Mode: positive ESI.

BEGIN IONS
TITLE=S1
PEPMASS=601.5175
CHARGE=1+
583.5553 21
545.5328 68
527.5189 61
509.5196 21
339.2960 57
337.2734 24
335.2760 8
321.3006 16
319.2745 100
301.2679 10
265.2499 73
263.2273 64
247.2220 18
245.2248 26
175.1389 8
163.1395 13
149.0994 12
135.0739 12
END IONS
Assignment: Best ion formula, uncertain: C39H69O4+. Retention 1682 s.

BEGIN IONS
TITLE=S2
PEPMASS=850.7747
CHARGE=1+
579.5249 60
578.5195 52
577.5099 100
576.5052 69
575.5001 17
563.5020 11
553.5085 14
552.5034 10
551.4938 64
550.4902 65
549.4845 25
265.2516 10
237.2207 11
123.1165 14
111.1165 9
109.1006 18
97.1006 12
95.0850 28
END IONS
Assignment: Ion formula C53H102NO6+; adduct and structure open. What was isolated is the M+2 isotope of that ion. Retention 1678 s.

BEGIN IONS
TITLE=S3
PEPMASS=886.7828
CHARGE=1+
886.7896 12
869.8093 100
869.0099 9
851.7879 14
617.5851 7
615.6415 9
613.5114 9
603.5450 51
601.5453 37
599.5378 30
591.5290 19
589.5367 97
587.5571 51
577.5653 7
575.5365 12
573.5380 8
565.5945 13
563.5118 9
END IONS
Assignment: Best ion formula, uncertain: C56H104NO6+. Retention 1672 s.

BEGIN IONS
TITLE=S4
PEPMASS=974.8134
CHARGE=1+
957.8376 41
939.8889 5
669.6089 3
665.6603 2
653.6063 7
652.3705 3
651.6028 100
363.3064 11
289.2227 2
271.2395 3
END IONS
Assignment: Best ion formula, uncertain: C63H108NO6+. Retention 1672 s.

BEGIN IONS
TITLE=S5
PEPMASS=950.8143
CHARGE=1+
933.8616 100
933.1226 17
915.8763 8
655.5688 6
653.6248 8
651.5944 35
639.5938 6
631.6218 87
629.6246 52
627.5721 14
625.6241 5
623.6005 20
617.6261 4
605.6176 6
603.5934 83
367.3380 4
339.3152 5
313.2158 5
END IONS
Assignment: Best ion formula, uncertain: C61H108NO6+. Retention 1676 s.

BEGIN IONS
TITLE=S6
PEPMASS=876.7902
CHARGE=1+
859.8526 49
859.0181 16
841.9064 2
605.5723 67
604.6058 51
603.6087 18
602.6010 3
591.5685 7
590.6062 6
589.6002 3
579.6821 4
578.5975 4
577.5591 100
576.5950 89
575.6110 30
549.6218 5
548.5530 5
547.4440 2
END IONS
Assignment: Best ion formula, uncertain: C55H104NO6+. What was isolated is the M+2 isotope of that ion. Retention 1672 s.

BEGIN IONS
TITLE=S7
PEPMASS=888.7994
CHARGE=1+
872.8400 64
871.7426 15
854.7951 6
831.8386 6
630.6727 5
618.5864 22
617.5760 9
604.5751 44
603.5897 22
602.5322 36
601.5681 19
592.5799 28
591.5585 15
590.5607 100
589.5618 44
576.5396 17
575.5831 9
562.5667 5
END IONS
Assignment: Best ion formula, uncertain: C56H106NO6+. (p = 0.80). Retention 1686 s.
Fragment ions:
602.5322 C35H72NO6+

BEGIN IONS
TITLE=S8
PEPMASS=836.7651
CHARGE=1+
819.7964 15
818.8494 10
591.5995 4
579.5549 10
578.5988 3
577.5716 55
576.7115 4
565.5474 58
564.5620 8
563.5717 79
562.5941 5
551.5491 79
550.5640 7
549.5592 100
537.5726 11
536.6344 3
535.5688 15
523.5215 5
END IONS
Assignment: Ion formula C52H102NO6+; adduct and structure open. A better scan would help confirm this. Retention 1670 s.

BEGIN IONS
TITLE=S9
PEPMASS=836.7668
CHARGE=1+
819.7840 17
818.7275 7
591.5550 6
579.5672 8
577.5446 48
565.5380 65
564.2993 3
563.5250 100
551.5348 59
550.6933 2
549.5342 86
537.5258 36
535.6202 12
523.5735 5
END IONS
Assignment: Ion formula C52H102NO6+; adduct and structure open. A better scan would help confirm this. Retention 1680 s.

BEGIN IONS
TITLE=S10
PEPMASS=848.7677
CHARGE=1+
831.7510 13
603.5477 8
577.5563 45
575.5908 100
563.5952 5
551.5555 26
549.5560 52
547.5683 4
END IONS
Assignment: Ion formula C53H102NO6+; adduct and structure open. A better scan would help confirm this. Retention 1680 s.

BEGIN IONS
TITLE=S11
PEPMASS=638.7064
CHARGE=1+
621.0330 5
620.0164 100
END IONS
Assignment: Likely inorganic or metal-containing ion. A better scan would help confirm this. (p = 0.78). Retention 1676 s.

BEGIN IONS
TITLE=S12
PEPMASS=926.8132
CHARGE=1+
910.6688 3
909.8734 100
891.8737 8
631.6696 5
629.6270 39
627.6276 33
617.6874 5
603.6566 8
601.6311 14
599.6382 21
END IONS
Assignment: Best ion formula, uncertain: C59H108NO6+. A better scan would help confirm this. Retention 1682 s.

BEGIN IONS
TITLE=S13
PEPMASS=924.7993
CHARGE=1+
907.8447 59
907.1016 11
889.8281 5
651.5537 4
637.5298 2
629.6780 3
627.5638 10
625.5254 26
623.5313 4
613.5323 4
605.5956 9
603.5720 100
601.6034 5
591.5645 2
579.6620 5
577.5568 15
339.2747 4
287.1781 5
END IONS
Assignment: Ion formula C59H106NO6+; adduct and structure open. A better scan would help confirm this. (p = 0.94). Retention 1674 s.
Fragment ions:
651.5537 C40H75O6+
577.5568 C41H71N+•
287.1781 C22H23+

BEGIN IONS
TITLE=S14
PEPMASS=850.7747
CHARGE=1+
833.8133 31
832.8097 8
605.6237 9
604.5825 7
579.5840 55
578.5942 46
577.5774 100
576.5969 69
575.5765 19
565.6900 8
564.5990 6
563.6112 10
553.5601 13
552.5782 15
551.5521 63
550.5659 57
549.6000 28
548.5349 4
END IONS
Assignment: Ion formula C53H102NO6+; adduct and structure open. What was isolated is the M+2 isotope of that ion. Retention 1678 s.

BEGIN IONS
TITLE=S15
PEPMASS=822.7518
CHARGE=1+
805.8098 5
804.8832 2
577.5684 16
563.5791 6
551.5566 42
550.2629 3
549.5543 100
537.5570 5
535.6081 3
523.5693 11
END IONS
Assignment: Best ion formula, uncertain: C51H100NO6+. A better scan would help confirm this. Some main peaks are unassigned, so the spectrum may be mixed. Retention 1680 s.

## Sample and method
Source given for the study: soil microbial community
Instrument: LTQ Orbitrap Velos Pro
Material: arid grassland soil
Time: 10 min after wet-up
Treatment: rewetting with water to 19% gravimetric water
Method: LC-MS/MS positive mode, reversed-phase lipidomics
Title: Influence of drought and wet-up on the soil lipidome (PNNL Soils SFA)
